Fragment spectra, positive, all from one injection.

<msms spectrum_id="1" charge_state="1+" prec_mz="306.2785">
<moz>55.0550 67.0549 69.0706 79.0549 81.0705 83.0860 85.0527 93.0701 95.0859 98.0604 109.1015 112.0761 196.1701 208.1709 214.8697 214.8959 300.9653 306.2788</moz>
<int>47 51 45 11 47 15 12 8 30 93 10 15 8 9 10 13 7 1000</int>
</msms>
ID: C20H36NO+; most likely C20H35NO as [M+H]+. No structure assigned. Elutes at 10.7 min. CE 40.
Chance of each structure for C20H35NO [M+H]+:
- 0.30 2-[(8Z,11Z)-heptadeca-8,11-dienyl]-4,5-dihydro-1,3-oxazole, CCCCCC=CCC=CCCCCCCCC1=NCCO1
- 0.70 not listed
Peaks:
- 306.2788: C20H36NO+ precursor
- 208.1709: C13H22NO+ (C7H14 lost)
- 196.1701: C12H22NO+
- 112.0761: C6H10NO+
- 109.1015: C8H13+
- 98.0604: C5H8NO+
- 95.0859: C7H11+
- 93.0701: C7H9+
- 83.0860: C6H11+
- 81.0705: C6H9+
- 79.0549: C6H7+
- 69.0706: C5H9+
- 67.0549: C5H7+
- 55.0550: C4H7+

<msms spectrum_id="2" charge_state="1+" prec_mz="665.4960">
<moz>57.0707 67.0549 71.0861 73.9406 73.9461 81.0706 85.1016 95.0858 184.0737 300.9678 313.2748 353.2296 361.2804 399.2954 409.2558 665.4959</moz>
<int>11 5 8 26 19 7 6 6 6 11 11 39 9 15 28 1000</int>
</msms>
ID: Ion formula probably C37H70NaO8+. Elutes at 10.7 min. CE 40.
Peaks:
- 665.4959: C37H70NaO8+ precursor
- 409.2558: C21H38NaO6+
- 353.2296: C18H34NaO5+
- 313.2748: C19H37O3+
- 184.0737: C9H12O4+•
- 95.0858: C7H11+
- 85.1016: C6H13+
- 81.0706: C6H9+
- 71.0861: C5H11+
- 67.0549: C5H7+
- 57.0707: C4H9+

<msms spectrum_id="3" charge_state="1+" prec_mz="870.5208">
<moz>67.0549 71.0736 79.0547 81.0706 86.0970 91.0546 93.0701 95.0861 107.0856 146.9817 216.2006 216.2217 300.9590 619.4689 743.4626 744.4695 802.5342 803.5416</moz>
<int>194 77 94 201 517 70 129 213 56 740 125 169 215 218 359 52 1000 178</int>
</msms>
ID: By mass alone: 107.0856 C8H11+, 95.0861 C7H11+, 93.0701 C7H9+, 91.0546 C7H7+, 86.0970 C5H12N+, 81.0706 C6H9+, 79.0547 C6H7+, 67.0549 C5H7+. Elutes at 10.7 min. CE 40.

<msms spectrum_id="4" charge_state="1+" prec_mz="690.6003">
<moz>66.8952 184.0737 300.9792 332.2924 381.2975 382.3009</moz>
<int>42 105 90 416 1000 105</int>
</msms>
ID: Ion formula probably C41H81NNaO5+. This ion alone may not settle the call. Elutes at 10.7 min. CE 40.
Peaks:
- 381.2975: C21H42NaO4+
- 332.2924: C20H39NNaO+

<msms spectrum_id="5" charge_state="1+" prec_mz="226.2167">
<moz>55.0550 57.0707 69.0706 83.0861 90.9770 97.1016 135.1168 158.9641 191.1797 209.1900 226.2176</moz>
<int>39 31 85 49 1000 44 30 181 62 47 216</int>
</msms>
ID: The ion is C14H28NO+. Some main peaks are unassigned, so the spectrum may be mixed. The spectrum may be mixed. Elutes at 10.7 min. CE 40.

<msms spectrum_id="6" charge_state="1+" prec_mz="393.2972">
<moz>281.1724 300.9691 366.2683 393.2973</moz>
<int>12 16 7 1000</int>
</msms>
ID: Ion formula probably C22H42NaO4+. Elutes at 10.7 min. CE 40.

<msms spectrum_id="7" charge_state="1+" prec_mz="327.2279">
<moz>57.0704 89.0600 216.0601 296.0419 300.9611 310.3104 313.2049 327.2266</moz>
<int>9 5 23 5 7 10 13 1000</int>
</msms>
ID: By mass alone: 89.0600 C4H9O2+, 57.0704 C4H9+. Elutes at 10.7 min. CE 40.

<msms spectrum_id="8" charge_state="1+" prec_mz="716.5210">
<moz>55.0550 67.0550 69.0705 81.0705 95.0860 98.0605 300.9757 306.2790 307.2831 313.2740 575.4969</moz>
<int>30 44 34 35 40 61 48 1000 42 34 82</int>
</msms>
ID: C39H75NO8P+; most likely C39H74NO8P as [M+H]+. No structure assigned. Likely class: Glycerophospholipids. Elutes at 10.7 min. CE 40.
Chance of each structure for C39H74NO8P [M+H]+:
- 0.30 LNAPE 16:0/N-18:2, CCCCCC=CCC=CCCCCCCCC(=O)NCCOP(=O)(O)OCC(O)COC(=O)CCCCCCCCCCCCCCC
- 0.08 CCCCCC=CCC=CCCCCCCCC(=O)NCCOP(=O)(O)OCC(COCCCCCCCCCCCCCC)OC(C)=O
- 0.03 CCCCCC=CCC=CCCCCCCCCCCCCCCCC(=O)NCCOP(=O)(O)OCC(O)COC(=O)CCCCCCC
- 0.59 not listed
Peaks:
- 306.2790: C20H36NO+
- 98.0605: C5H8NO+
- 67.0550: C5H7+

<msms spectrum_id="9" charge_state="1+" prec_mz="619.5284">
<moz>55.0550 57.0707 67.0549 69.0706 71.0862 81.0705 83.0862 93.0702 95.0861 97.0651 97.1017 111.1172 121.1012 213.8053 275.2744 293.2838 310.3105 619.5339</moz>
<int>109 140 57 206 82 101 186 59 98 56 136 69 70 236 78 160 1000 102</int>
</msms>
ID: Ion formula probably C39H71O5+. This ion alone may not settle the call. Some main peaks are unassigned, so the spectrum may be mixed. The spectrum may be mixed. Elutes at 10.7 min. CE 40.

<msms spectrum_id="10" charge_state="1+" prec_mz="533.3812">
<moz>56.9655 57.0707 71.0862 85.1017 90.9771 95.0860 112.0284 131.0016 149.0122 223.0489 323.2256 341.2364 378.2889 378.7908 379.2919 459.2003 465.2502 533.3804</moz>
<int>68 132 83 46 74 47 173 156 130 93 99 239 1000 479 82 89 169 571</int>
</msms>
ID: By mass alone: 71.0862 C5H11+, 57.0707 C4H9+. The spectrum may be mixed. Elutes at 10.7 min. CE 40.

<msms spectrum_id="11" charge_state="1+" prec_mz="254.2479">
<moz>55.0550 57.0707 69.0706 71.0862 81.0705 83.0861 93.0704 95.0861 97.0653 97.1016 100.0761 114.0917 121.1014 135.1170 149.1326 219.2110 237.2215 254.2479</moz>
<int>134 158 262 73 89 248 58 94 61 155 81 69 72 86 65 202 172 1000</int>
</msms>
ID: C16H32NO+; most likely C16H31NO as [M+H]+. No structure assigned. Likely class: Fatty Acyls. Elutes at 10.7 min. CE 40.
Peaks:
- 254.2479: C16H32NO+ precursor
- 237.2215: C16H29O+ (NH3 lost)
- 219.2110: C16H27+ (H2O + NH3 lost)
- 135.1170: C10H15+
- 121.1014: C9H13+
- 114.0917: C6H12NO+
- 100.0761: C5H10NO+
- 97.1016: C7H13+
- 97.0653: C6H9O+
- 95.0861: C7H11+
- 93.0704: C7H9+
- 83.0861: C6H11+
- 81.0705: C6H9+
- 71.0862: C5H11+
- 69.0706: C5H9+
- 57.0707: C4H9+
- 55.0550: C4H7+

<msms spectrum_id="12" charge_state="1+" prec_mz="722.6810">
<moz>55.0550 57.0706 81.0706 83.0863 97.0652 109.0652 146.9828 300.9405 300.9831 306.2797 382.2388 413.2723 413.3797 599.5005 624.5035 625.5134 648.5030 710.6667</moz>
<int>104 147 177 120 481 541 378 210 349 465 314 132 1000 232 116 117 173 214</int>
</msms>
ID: Ion formula probably C49H88NO2+. Elutes at 10.7 min. CE 40.
Peaks:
- 413.3797: C29H49O+
- 306.2797: C20H36NO+
- 109.0652: C7H9O+
- 97.0652: C6H9O+
- 83.0863: C6H11+
- 81.0706: C6H9+
- 57.0706: C4H9+
- 55.0550: C4H7+

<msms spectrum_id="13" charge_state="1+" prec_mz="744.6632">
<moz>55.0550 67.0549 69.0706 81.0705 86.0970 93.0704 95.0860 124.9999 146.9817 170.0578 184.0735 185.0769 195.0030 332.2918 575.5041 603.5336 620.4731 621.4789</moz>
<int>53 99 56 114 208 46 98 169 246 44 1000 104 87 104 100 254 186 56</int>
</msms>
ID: By mass alone: 95.0860 C7H11+, 86.0970 C5H12N+, 81.0705 C6H9+, 69.0706 C5H9+, 67.0549 C5H7+, 55.0550 C4H7+. The spectrum may be mixed. Elutes at 10.7 min. CE 40.

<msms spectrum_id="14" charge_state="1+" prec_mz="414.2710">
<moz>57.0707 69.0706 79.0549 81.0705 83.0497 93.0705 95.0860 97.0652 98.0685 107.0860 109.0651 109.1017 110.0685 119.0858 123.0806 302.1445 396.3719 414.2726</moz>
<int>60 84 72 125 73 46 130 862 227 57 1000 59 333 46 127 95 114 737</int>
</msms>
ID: By mass alone: 109.1017 C8H13+, 109.0651 C7H9O+, 107.0860 C8H11+, 97.0652 C6H9O+, 95.0860 C7H11+, 83.0497 C5H7O+, 81.0705 C6H9+, 79.0549 C6H7+, 69.0706 C5H9+, 57.0707 C4H9+. The spectrum may be mixed. Elutes at 10.7 min. CE 40.

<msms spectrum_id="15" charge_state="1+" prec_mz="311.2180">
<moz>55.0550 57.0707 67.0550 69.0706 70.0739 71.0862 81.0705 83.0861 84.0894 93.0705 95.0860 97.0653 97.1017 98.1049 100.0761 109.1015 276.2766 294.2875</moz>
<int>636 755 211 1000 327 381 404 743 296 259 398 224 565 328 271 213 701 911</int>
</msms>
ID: Ion formula probably C16H32NaO4+. The spectrum may be mixed. Elutes at 10.7 min. CE 40.
Peaks:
- 109.1015: C8H13+
- 97.1017: C7H13+
- 97.0653: C6H9O+
- 95.0860: C7H11+
- 93.0705: C7H9+
- 83.0861: C6H11+
- 81.0705: C6H9+
- 71.0862: C5H11+
- 69.0706: C5H9+
- 67.0550: C5H7+
- 57.0707: C4H9+
- 55.0550: C4H7+

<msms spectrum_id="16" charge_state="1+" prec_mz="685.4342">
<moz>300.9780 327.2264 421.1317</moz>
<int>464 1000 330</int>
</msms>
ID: Ion formula probably C42H63NaO4P+. This ion alone may not settle the call. The spectrum may be mixed. Elutes at 10.7 min. CE 40.

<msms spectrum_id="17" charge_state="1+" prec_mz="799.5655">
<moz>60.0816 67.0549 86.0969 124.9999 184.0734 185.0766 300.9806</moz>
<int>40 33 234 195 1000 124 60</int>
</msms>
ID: Tentatively the lipid PC 36:4;O (C44H80NO9P, [M+H]+). What was isolated is the M+1 isotope of that ion. Elutes at 10.7 min. CE 40.

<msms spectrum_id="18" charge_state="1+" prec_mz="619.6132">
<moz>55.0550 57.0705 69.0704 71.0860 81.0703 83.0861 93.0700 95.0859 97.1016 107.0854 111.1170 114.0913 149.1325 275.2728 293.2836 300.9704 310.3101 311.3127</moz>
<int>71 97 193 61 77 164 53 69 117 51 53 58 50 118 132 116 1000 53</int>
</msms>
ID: Ion formula probably C40H79N2O2+. Likely class: Fatty Acyls. Elutes at 10.7 min. CE 40.
Peaks:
- 310.3101: C20H40NO+
- 293.2836: C20H37O+
- 275.2728: C20H35+
- 149.1325: C11H17+
- 114.0913: C6H12NO+
- 111.1170: C8H15+
- 107.0854: C8H11+
- 97.1016: C7H13+
- 95.0859: C7H11+
- 93.0700: C7H9+
- 83.0861: C6H11+
- 81.0703: C6H9+
- 71.0860: C5H11+
- 69.0704: C5H9+
- 57.0705: C4H9+
- 55.0550: C4H7+

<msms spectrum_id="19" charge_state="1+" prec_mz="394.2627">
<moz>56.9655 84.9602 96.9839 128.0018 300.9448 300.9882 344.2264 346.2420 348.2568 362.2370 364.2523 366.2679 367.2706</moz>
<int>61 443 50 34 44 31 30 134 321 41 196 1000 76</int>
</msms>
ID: Precursor loses CO to 366.2679, CH2O2 to 348.2568. The spectrum may be mixed. Elutes at 10.7 min. CE 40.

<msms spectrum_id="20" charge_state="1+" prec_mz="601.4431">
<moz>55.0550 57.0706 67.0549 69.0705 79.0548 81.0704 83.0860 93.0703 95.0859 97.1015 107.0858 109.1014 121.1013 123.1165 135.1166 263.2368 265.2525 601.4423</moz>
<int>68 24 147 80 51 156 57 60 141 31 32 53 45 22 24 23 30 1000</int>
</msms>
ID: Ranked ion formulas (unconfirmed): C37H61O6+ (score 0.29, explains 97%). By mass alone: 135.1166 C10H15+, 123.1165 C9H15+, 121.1013 C9H13+, 109.1014 C8H13+, 107.0858 C8H11+, 97.1015 C7H13+, 95.0859 C7H11+, 93.0703 C7H9+, 83.0860 C6H11+, 81.0704 C6H9+, 79.0548 C6H7+, 69.0705 C5H9+, 67.0549 C5H7+, 57.0706 C4H9+, 55.0550 C4H7+. Elutes at 10.7 min. CE 40.

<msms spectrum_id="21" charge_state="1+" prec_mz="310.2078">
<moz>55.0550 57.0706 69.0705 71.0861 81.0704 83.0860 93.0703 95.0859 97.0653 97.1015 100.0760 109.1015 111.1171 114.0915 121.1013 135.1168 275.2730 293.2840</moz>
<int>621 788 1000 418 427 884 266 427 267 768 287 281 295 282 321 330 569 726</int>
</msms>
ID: By mass alone: 109.1015 C8H13+, 100.0760 C5H10NO+, 97.1015 C7H13+, 97.0653 C6H9O+, 95.0859 C7H11+, 93.0703 C7H9+, 83.0860 C6H11+, 81.0704 C6H9+, 71.0861 C5H11+, 69.0705 C5H9+, 57.0706 C4H9+, 55.0550 C4H7+. The spectrum may be mixed. Elutes at 10.7 min. CE 40.

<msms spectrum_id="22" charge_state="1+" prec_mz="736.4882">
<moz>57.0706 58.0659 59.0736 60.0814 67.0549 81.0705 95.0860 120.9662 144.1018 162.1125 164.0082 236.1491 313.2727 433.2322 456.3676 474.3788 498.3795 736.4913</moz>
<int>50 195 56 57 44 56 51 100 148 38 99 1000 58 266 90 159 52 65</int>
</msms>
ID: Ion formula probably C39H72NNaO8P+. Elutes at 10.7 min. CE 40.
Peaks:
- 736.4913: C39H72NNaO8P+ precursor
- 433.2322: C19H39NaO7P+
- 236.1491: C10H22NO5+
- 164.0082: C2H8NNaO4P+
- 144.1018: C7H14NO2+
- 95.0860: C7H11+
- 81.0705: C6H9+
- 67.0549: C5H7+
- 60.0814: C3H10N+
- 58.0659: C3H8N+
- 57.0706: C4H9+

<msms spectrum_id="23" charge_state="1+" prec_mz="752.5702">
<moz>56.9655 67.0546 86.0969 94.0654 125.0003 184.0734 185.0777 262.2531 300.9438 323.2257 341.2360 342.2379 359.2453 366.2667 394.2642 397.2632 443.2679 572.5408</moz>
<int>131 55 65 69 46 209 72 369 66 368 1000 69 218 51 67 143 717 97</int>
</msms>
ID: Tentatively the lipid PC 32:0;O (C40H81NO9P, [M]+). What was isolated is the M+2 isotope of that ion. Elutes at 10.7 min. CE 40.

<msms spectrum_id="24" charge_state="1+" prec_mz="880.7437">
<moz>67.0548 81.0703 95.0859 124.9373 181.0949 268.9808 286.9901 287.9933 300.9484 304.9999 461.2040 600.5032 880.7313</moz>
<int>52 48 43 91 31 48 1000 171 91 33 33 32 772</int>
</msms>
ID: Ion formula probably C55H100NaO6+. What was isolated is the M+1 isotope of that ion. Elutes at 10.7 min. CE 40.

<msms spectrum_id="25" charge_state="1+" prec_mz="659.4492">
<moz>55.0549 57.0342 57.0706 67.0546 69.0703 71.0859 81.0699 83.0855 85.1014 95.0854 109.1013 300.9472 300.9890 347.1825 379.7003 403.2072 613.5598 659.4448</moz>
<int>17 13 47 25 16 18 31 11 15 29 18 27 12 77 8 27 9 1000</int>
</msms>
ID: By mass alone: 109.1013 C8H13+, 95.0854 C7H11+, 85.1014 C6H13+, 83.0855 C6H11+, 81.0699 C6H9+, 71.0859 C5H11+, 69.0703 C5H9+, 67.0546 C5H7+, 57.0706 C4H9+, 57.0342 C3H5O+, 55.0549 C4H7+. Elutes at 10.8 min. CE 40.

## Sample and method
Organism or sample type: Triticum aestivum
Mass spectrometer: Thermo Q Exactive HF-X Orbitrap
This injection: material: grain; method: positive polarity, C18; extract: 80% methanol; strain: Zhengmai 7698; chromatography: Reversed phase; Thermo Hypersil GOLD C18 (100 x 2.1mm, 1.9um); cultivar: ZM7698
Dataset: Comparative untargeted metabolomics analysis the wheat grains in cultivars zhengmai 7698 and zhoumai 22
